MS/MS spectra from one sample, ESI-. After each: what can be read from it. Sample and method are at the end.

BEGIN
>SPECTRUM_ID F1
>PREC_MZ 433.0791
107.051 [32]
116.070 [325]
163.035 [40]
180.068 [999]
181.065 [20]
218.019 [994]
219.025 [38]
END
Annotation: Ranked ion formulas (unconfirmed): C21H13N4O7-, score 0.10. Retention time: 4.9 min.

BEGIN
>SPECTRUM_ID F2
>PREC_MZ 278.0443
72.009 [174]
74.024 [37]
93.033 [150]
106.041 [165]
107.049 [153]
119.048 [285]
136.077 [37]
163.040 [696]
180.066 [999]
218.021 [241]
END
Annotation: Precursor loses H3PO4 to 180.066. Small ions: 72.009 C2H2NO2-. Retention time: 4.9 min.

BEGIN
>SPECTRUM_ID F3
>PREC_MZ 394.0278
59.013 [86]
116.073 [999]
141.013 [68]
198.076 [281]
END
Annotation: Small ions: 116.073 C5H10NO2-, 59.013 C2H3O2-. Retention time: 4.9 min.

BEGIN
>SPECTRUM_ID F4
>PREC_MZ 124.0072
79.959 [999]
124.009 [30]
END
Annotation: Composition C2H6NO3S-; not identified further. A better scan would help confirm this. Retention time: 4.9 min.

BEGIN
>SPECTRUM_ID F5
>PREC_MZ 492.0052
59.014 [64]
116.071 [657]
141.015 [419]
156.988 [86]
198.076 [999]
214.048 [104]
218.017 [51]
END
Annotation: Small ions: 116.071 C5H10NO2-, 59.014 C2H3O2-. Retention time: 4.9 min.

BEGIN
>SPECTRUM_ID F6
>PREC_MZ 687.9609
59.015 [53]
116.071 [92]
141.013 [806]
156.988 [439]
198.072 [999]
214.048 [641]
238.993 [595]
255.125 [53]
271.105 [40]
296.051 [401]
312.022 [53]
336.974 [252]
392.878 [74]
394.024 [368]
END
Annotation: Small ions: 116.071 C5H10NO2-, 59.015 C2H3O2-. Retention time: 4.9 min.

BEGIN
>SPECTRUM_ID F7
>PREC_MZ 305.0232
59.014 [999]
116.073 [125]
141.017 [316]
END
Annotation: Likely salt cluster ion: C8H12O8Na3-. Retention time: 5.0 min.

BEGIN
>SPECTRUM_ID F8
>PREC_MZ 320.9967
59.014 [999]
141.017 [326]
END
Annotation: Likely salt cluster ion: C8H12O8Na2K-. Retention time: 5.0 min.

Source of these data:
Sample origin: Homo sapiens
Mass spectrometer: ABI Sciex 6600 TripleTOF
Sample metadata: genotype: wild type; material: Cultured cells; strain: PLC/PRF/5 (PLC) hepatocellular carcinoma cell line; chromatography: HILIC; ACQUITY UPLC BEH Amide (100 x 2.1mm,1.7um)
Project: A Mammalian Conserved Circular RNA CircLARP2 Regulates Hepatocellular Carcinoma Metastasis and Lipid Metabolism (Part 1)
